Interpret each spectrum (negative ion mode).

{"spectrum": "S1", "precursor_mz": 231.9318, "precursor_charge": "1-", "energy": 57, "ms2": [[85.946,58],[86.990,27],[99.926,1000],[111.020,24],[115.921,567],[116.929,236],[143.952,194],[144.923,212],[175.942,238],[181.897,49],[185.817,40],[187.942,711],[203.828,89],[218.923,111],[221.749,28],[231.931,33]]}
Reads as inorganic or metal-containing ion. (p = 0.80). Observed at 4.7 min.

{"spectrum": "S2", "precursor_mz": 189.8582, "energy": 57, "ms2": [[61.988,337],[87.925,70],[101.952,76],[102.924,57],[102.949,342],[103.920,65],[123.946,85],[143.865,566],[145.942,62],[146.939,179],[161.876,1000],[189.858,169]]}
Reads as inorganic or metal-containing ion. (p = 0.80). Observed at 4.7 min.

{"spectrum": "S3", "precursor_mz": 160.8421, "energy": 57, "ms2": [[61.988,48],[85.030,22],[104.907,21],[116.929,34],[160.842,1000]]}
Reads as inorganic or metal-containing ion. This scan alone may not settle the call. (p = 0.78). Observed at 4.8 min.

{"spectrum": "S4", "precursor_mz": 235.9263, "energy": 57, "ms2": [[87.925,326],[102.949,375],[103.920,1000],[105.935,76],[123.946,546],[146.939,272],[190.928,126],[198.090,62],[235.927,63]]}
Reads as inorganic or metal-containing ion. (p = 0.80). Observed at 4.8 min.

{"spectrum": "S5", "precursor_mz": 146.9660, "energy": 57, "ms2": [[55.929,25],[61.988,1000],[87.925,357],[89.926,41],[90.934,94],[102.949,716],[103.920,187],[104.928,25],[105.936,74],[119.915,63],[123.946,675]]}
Reads as inorganic or metal-containing ion. (p = 0.80) The spectrum may be mixed. Observed at 4.8 min.

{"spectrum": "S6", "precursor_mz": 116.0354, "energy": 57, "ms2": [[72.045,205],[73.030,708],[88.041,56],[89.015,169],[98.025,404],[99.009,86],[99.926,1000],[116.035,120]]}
The ion is C4H6NO3-. (p = 1.00). Observed at 4.8 min.
Peak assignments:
  72.045 C3H6NO- loss of CO2
  73.030 C3H5O2- loss of HNCO
  88.041 C3H6NO2- loss of CO
  98.025 C4H4NO2- loss of H2O
  99.009 C4H3O3- loss of NH3
  116.035 C4H6NO3- precursor

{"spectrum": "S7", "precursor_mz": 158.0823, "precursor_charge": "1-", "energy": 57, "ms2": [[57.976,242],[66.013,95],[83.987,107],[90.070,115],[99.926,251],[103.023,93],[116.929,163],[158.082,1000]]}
The ion is C7H12NO3-. This scan alone may not settle the call. Observed at 4.8 min.

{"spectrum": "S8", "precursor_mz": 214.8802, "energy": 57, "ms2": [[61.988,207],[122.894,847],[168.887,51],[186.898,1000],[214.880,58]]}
Reads as inorganic or metal-containing ion. (p = 0.80). Observed at 4.8 min.

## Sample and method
Source given for the study: Eggerthella lenta
Acquired on: Thermo Q Exactive HF hybrid Orbitrap
Run details: arg group: HR; chromatography: HILIC; ACQUITY UPLC BEH Amide (150 x 2.1mm,1.7um); material: Bacterial culture supernatant; time: 44; strain: 2243
Dataset: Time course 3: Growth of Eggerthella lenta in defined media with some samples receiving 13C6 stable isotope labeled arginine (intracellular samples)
